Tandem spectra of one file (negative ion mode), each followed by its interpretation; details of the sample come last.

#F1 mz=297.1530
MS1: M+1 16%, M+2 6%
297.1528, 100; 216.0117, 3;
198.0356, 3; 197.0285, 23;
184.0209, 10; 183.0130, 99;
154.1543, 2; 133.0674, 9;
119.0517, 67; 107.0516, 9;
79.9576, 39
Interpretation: Tentatively 4-decan-3-ylbenzenesulfonic acid, CCCCCCCC(CC)c1ccc(S(=O)(=O)O)cc1 or a related isomer (C16H26O3S, [M-H]-). Class: Benzene and substituted derivatives. Observed at 1.0 min. CE 53.
Possible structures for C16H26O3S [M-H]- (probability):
  4-decan-3-ylbenzenesulfonic acid, CCCCCCCC(CC)c1ccc(S(=O)(=O)O)cc1: 26%
  4-decan-5-ylbenzenesulfonic acid, CCCCCC(CCCC)c1ccc(S(=O)(=O)O)cc1: 13%
  C10-LAS, CCCCCCC(CCC)c1ccc(S(=O)(=O)O)cc1: 10%
  4-decan-2-ylbenzenesulfonic acid, CCCCCCCCC(C)c1ccc(S(=O)(=O)O)cc1: 9%
  not listed: 42%
Peak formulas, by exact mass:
  297.1528 C16H25O3S- (precursor)
  197.0285 C9H9O3S-
  184.0209 C8H8O3S-•
  183.0130 C8H7O3S-

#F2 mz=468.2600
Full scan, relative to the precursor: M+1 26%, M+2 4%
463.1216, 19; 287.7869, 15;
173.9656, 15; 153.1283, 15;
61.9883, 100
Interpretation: Formula candidates: C24H38NO8-, score 0.20. Observed at 1.3 min. CE 53.

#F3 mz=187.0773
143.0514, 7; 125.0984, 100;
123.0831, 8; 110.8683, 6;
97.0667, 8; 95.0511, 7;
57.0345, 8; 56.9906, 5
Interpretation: No annotation. The spectrum may be mixed. Observed at 1.4 min. CE 53.

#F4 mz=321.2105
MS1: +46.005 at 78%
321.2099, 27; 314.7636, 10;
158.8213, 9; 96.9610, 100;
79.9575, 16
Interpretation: C16H33O4S-; most likely C16H34O4S as [M-H]-. No structure assigned. Class: Organic sulfuric acids and derivatives. This scan alone may not settle the call. Observed at 1.5 min. CE 53.
Peak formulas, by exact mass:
  321.2099 C16H33O4S- (precursor)
  96.9610 HO4S-

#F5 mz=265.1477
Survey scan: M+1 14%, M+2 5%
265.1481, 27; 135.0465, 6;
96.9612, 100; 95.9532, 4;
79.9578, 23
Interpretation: [M-H]- of C12H26O4S; probably Dodecyl sulfate, CCCCCCCCCCCCOS(=O)(=O)O or a near isomer. Class: Organic sulfuric acids and derivatives. Observed at 1.5 min. CE 53.
Possible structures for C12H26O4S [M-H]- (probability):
  Dodecyl sulfate, CCCCCCCCCCCCOS(=O)(=O)O: 46%
  not listed: 54%
Peak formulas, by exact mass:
  265.1481 C12H25O4S- (precursor)
  96.9612 HO4S-

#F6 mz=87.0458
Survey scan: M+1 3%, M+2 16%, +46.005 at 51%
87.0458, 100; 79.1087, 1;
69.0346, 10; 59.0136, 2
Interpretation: C4H7O2-; most likely C4H8O2 as [M-H]-. No structure assigned. Observed at 1.7 min. CE 53.
Possible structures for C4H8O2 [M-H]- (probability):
  butyrate, CCCC(=O)O: 10%
  isobutanoate, CC(C)C(=O)O: 9%
  not listed: 81%
Peak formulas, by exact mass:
  87.0458 C4H7O2- (precursor)
  69.0346 C4H5O- loss of H2O
  59.0136 C2H3O2- loss of C2H4

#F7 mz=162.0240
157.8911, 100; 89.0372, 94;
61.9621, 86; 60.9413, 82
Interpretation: Reads as inorganic or metal-containing ion. Observed at 2.2 min. CE 53.

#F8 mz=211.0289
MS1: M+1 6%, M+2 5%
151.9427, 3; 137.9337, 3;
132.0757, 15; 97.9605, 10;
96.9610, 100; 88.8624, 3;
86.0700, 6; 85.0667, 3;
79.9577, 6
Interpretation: Reads as inorganic or metal-containing ion. Observed at 2.3 min. CE 53.

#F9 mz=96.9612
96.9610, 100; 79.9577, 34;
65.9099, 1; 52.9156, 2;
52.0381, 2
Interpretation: Reads as inorganic or metal-containing ion. Observed at 2.3 min. CE 53.

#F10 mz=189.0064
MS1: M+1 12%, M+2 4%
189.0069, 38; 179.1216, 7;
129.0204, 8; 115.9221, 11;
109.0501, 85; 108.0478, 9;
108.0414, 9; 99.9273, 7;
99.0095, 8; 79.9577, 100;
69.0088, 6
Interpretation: Mass differences fit SO3 to 109.0501. Observed at 2.5 min. CE 53.

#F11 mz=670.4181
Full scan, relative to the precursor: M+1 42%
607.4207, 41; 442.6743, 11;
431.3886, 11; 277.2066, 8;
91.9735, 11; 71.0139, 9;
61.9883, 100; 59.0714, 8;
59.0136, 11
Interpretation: No confident match or formula. Observed at 2.6 min. CE 53.

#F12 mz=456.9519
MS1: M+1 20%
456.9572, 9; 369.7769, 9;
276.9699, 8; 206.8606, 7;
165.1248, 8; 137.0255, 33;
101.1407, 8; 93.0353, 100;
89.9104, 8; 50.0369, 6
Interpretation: Not annotated. Observed at 3.7 min. CE 53.

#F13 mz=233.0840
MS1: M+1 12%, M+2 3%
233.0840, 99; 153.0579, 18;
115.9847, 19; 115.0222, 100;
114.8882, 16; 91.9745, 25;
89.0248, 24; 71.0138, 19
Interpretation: Formula candidates: C10H17O4S-, score 0.40. Observed at 4.0 min. CE 53.

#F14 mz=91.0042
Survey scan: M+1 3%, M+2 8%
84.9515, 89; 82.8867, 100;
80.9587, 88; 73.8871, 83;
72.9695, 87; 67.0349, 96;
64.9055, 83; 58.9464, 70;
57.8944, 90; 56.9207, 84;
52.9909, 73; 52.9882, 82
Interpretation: Reads as inorganic or metal-containing ion. Observed at 4.1 min. CE 53.

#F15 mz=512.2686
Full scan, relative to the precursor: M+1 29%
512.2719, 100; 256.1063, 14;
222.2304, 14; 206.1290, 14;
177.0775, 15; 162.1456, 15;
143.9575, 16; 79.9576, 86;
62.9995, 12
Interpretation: Tentative composition C26H42NO7S-. This scan alone may not settle the call. Observed at 4.2 min. CE 53.
Peak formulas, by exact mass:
  512.2719 C26H42NO7S- (precursor)
  177.0775 C7H13O5-

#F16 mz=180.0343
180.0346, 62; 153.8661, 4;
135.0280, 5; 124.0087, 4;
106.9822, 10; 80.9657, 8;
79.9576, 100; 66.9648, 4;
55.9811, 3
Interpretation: Reads as inorganic or metal-containing ion. Observed at 5.5 min. CE 53.

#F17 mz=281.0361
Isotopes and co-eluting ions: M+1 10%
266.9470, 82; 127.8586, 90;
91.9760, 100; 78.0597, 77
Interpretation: Reads as inorganic or metal-containing ion. Observed at 5.7 min. CE 53.

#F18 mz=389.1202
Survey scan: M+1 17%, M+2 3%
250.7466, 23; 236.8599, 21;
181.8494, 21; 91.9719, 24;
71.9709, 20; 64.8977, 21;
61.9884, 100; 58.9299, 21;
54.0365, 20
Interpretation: Formula candidates: C15H21N2O10-, score 0.09. Observed at 5.8 min. CE 53.

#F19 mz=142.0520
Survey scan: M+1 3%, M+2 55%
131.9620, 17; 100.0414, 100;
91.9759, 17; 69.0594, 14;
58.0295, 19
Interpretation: Tentative composition C6H8NO3-. Observed at 5.9 min. CE 53.
Peak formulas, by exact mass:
  100.0414 C4H6NO2- loss of C2H2O
  58.0295 C2H4NO- loss of C4H4O2

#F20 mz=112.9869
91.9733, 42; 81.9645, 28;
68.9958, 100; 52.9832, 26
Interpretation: Reads as inorganic or metal-containing ion. Observed at 6.0 min. CE 53.

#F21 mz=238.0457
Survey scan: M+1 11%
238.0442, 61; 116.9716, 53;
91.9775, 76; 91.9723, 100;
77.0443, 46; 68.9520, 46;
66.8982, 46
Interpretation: Reads as inorganic or metal-containing ion. Observed at 6.5 min. CE 53.

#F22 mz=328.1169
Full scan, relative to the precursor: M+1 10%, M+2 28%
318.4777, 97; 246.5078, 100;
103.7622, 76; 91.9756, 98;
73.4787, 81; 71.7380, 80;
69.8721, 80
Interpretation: Tentative composition C12H23ClNO7-. This ion alone may not settle the call. Much of the strong signal is not assigned to this ion. Observed at 6.7 min. CE 53.

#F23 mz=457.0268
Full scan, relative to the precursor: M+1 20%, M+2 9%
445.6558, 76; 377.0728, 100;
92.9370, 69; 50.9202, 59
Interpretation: Reads as inorganic or metal-containing ion. Observed at 7.3 min. CE 53.

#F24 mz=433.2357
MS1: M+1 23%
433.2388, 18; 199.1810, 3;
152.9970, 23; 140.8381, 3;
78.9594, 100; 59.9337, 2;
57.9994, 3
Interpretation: A weak lead: LPA 18:2, C21H39O7P, [M-H]-. Observed at 7.5 min. CE 53.
Peak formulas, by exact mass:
  433.2388 C21H38O7P- (precursor)
  152.9970 C3H6O5P-
  78.9594 O3P-

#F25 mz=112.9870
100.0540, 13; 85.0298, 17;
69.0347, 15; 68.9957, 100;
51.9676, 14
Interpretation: Not annotated. Observed at 7.9 min. CE 53.

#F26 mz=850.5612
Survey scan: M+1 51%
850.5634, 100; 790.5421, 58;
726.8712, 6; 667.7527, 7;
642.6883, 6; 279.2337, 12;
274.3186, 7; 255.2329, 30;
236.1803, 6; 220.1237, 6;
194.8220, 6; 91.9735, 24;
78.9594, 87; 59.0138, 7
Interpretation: Mass differences fit C2H4O2 to 790.5421. Observed at 8.3 min. CE 53.

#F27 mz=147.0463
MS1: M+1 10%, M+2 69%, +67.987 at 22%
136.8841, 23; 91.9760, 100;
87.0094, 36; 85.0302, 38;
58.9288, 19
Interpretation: Not annotated. Observed at 8.4 min. CE 53.

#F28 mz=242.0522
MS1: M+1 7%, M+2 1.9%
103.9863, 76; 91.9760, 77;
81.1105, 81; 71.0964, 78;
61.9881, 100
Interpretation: Reads as inorganic or metal-containing ion. Observed at 8.6 min. CE 53.

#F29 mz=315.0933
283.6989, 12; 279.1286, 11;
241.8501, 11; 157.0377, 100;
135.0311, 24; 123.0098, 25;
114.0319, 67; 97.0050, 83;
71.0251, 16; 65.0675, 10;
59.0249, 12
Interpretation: Tentative composition C10H19O11-. This ion alone may not settle the call. Much of the strong signal is not assigned to this ion. The spectrum may be mixed. Observed at 8.6 min. CE 53.

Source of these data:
Source: Rattus norvegicus
Instrument: Thermo Q Exactive Orbitrap
Health: control (group housed)
Material: serum
Treatment: vehicle (saline)
Time: 3 weeks treatment
Run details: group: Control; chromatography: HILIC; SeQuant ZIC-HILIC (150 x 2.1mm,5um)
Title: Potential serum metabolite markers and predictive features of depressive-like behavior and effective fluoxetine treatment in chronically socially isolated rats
